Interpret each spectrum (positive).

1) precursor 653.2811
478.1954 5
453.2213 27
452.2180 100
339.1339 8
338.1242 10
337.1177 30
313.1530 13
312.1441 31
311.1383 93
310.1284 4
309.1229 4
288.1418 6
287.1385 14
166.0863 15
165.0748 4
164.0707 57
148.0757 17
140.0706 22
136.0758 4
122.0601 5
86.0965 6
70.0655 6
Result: Small ions: 86.0965 C5H12N+, 70.0655 C4H8N+. RT 2.4 min.

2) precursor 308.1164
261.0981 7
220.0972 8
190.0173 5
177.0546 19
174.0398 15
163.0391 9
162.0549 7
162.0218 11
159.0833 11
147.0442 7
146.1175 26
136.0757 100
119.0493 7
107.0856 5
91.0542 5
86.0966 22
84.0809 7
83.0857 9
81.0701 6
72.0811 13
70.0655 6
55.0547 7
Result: Candidate ion formulas, none certain: C12H22NO6S+ 0.85. Top candidate: [M+H]+ of C12H21NO6S. If C12H22NO6S+: main product ions: 146.1175 C7H16NO2+, 136.0757 C8H10NO+. RT 2.4 min.

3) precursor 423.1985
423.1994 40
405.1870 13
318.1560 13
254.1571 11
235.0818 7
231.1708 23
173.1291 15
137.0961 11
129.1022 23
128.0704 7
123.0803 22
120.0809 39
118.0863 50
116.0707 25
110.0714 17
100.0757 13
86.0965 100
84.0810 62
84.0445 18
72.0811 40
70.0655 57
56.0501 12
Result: Tentative composition C21H28N4NaO4+. Another ion of the same compound would help confirm this. RT 2.4 min.

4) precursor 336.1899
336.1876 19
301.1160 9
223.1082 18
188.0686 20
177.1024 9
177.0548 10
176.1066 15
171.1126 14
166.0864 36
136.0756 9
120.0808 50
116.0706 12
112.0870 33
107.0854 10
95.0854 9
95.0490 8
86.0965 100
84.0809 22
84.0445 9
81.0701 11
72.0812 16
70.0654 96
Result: Peaks explained: 120.0808 C8H10N+, 86.0965 C5H12N+, 70.0654 C4H8N+. C17H26N3O4+; most likely C17H25N3O4 as [M+H]+. No structure assigned. RT 2.4 min.
Chance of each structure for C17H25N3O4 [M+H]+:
Gly-Leu-Phe, CC(C)CC(NC(=O)CN)C(=O)NC(Cc1ccccc1)C(=O)O (0.04)
Ile-Gly-Phe, CCC(C)C(N)C(=O)NCC(=O)NC(Cc1ccccc1)C(=O)O (0.04)
Leu-Gly-Phe, CC(C)CC(N)C(=O)NCC(=O)NC(Cc1ccccc1)C(=O)O (0.03)
something else (0.89)

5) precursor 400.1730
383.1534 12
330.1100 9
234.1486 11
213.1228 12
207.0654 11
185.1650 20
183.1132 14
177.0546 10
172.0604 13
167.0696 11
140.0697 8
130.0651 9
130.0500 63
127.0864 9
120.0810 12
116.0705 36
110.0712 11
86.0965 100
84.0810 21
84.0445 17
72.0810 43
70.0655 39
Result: Fragments: 130.0500 C5H8NO3+, 86.0965 C5H12N+, 72.0810 C4H10N+. Tentative composition C17H26N3O8+. RT 2.4 min.

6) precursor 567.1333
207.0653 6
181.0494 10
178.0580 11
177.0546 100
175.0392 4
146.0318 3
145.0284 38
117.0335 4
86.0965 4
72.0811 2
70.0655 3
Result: Tentative composition C25H27O15+. RT 2.4 min.
Chance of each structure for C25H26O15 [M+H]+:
COc1cc(C=CC(=O)OC(C(=O)O)C(O)C(O)C(OC(=O)c2cc(OC)c(O)c(OC)c2)C(=O)O)ccc1O (in silico) (0.13)
something else (0.87)

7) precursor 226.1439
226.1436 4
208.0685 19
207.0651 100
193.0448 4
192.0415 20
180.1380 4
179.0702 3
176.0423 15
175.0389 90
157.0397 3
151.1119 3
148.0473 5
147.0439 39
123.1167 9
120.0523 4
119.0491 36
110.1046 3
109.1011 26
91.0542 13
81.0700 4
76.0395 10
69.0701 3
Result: Tentative composition C12H20NO3+. Some main peaks are unassigned, so the spectrum may be mixed. RT 2.4 min.

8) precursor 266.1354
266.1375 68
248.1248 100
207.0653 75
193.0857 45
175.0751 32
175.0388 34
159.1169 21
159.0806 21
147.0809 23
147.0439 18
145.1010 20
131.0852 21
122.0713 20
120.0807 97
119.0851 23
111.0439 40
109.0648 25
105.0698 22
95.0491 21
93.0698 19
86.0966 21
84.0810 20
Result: C12H21NNaO4+; most likely C12H21NO4 as [M+Na]+. No structure assigned. RT 2.4 min.

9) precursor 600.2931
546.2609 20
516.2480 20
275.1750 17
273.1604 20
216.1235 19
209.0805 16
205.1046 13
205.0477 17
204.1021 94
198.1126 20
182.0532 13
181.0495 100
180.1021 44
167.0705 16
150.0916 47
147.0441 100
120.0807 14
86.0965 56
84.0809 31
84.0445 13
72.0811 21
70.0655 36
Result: Precursor loses 3 H2O to 546.2609. Small ions: 150.0916 C9H12NO+, 86.0965 C5H12N+, 84.0809 C5H10N+, 72.0811 C4H10N+, 70.0655 C4H8N+. Commonly read as 86.0965 (leucine or isoleucine immonium), 84.0809 (lysine or pipecolate immonium), 70.0655 (proline immonium), though other structures fit. RT 2.5 min.

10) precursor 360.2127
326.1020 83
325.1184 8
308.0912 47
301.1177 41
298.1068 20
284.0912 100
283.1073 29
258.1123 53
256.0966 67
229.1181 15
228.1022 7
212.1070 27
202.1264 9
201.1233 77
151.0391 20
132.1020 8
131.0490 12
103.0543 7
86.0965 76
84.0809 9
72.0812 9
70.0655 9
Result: The ion is C16H30N3O6+. A better scan would help confirm this. RT 2.5 min.

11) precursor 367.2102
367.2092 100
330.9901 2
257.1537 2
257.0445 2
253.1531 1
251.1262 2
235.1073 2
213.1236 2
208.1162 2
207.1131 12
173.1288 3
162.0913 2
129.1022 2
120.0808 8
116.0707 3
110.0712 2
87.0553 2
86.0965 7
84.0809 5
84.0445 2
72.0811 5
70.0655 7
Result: Small ions: 120.0808 C8H10N+, 86.0965 C5H12N+, 84.0809 C5H10N+, 72.0811 C4H10N+, 70.0655 C4H8N+. Commonly read as 120.0808 (phenylalanine immonium), 86.0965 (leucine or isoleucine immonium), 84.0809 (lysine or pipecolate immonium), though other structures fit. RT 2.5 min.

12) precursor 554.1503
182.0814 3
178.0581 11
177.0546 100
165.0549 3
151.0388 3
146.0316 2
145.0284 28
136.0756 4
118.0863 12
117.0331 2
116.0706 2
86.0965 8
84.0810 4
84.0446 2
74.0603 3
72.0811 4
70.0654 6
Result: Fragments: 177.0546 C10H9O3+, 145.0284 C9H5O2+. C24H28NO14+; most likely C24H24O14 as [M+NH4]+. No structure assigned. RT 2.5 min.
Chance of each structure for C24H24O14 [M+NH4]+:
COc1cc(C=CC(=O)OC(C(O)C(=O)O)C(O)C(OC(=O)c2ccc(O)c(OC)c2)C(=O)O)ccc1O (in silico) (0.07)
COc1cc(C=CC(=O)OC(C(=O)O)C(O)C(O)C(OC(=O)c2ccc(O)c(OC)c2)C(=O)O)ccc1O (in silico) (0.06)
something else (0.87)

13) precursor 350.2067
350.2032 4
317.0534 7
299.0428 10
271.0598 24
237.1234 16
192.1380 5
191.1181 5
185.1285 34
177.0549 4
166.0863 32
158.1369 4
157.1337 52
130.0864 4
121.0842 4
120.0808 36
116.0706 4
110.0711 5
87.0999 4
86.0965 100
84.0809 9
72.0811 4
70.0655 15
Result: Tentatively Ile-Ala-Phe, CCC(C)C(N)C(=O)NC(C)C(=O)NC(Cc1ccccc1)C(=O)O or a related isomer (C18H27N3O4, [M+H]+). Likely class: Polypeptides. RT 2.5 min.
Chance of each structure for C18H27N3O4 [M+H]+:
Ile-Ala-Phe, CCC(C)C(N)C(=O)NC(C)C(=O)NC(Cc1ccccc1)C(=O)O (0.70)
Leu-Ala-Phe, CC(C)CC(N)C(=O)NC(C)C(=O)NC(Cc1ccccc1)C(=O)O (0.06)
something else (0.24)

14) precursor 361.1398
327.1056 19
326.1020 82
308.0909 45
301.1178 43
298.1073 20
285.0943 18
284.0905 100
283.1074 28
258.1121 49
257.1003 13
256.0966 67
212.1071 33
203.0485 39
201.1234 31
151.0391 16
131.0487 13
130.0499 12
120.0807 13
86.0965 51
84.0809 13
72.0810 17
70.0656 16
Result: Tentative composition C18H21N2O6+. This spectrum alone may not be enough to confirm it. RT 2.5 min.

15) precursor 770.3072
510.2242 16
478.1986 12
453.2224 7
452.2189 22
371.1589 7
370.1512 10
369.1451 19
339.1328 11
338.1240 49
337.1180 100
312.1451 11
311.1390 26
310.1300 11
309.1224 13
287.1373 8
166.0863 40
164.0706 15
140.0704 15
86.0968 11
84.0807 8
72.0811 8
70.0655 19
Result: Small ions: 86.0968 C5H12N+, 84.0807 C5H10N+, 72.0811 C4H10N+, 70.0655 C4H8N+. Commonly read as 70.0655 (proline immonium), though other structures fit. RT 2.5 min.

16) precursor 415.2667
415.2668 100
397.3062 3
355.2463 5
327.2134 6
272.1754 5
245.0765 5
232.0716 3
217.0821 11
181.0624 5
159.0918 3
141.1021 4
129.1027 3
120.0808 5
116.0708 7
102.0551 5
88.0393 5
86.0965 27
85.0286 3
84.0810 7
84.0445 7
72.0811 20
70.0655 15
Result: Precursor loses C2H4O2 to 355.2463. Small ions: 116.0708 C5H10NO2+, 86.0965 C5H12N+, 84.0445 C4H6NO+, 72.0811 C4H10N+, 70.0655 C4H8N+. Commonly read as 86.0965 (leucine or isoleucine immonium), 84.0445 (glutamate or glutamine fragment), 70.0655 (proline immonium), though other structures fit. RT 2.5 min.

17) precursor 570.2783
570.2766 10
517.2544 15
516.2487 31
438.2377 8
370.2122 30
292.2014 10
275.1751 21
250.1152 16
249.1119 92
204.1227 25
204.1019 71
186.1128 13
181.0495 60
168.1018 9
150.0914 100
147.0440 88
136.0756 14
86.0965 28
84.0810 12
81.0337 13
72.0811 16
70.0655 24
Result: Peaks explained: 249.1119 C14H17O4+, 150.0914 C9H12NO+. C30H40N3O8+; most likely C30H39N3O8 as [M+H]+. No structure assigned. RT 2.5 min.

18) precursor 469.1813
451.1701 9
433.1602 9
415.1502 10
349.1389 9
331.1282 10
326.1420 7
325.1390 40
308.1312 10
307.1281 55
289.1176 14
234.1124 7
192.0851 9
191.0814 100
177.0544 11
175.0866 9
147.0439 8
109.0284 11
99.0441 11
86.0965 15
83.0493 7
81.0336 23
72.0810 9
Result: Tentative composition C21H29N2O10+. RT 2.5 min.

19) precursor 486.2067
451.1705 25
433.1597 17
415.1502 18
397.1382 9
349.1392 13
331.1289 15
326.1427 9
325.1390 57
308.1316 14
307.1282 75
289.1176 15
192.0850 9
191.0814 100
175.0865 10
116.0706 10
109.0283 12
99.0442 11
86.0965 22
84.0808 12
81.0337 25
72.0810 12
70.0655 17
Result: C21H32N3O10+; most likely C21H28N2O10 as [M+NH4]+. No structure assigned. RT 2.5 min.

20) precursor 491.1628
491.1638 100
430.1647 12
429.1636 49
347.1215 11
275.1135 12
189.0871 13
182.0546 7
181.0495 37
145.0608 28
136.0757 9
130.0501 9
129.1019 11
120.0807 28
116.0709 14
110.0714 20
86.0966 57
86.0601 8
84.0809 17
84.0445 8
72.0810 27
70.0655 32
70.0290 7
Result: Tentative composition C21H28N2NaO10+. Another ion of the same compound would help confirm this. RT 2.5 min.

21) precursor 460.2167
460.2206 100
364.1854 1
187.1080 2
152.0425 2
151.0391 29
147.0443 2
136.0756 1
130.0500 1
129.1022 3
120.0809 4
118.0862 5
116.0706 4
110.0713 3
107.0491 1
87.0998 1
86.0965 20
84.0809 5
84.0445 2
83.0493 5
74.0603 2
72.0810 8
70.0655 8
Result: Tentative composition C21H34NO10+. A better scan would help confirm this. RT 2.5 min.

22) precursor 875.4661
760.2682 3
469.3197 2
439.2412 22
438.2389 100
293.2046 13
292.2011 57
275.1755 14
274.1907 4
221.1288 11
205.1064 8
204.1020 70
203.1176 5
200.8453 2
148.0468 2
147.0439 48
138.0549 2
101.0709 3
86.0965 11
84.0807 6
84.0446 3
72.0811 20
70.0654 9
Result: Fragment formulas: 438.2389 C25H32N3O4+, 292.2011 C16H26N3O2+, 275.1755 C16H23N2O2+, 204.1020 C12H14NO2+, 147.0439 C9H7O2+, 72.0811 C4H10N+. Tentative composition C50H63N6O8+. RT 2.5 min.

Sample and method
Organism or sample type: Mus musculus
Mass spectrometer: Q Exactive
Preparation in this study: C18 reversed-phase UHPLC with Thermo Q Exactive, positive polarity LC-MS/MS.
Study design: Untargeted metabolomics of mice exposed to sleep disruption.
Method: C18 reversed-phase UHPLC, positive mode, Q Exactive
Treatment: sleep disruption (group not specified)
Strain: C57BL/6N
Dataset: ONR MouseStudy
Repository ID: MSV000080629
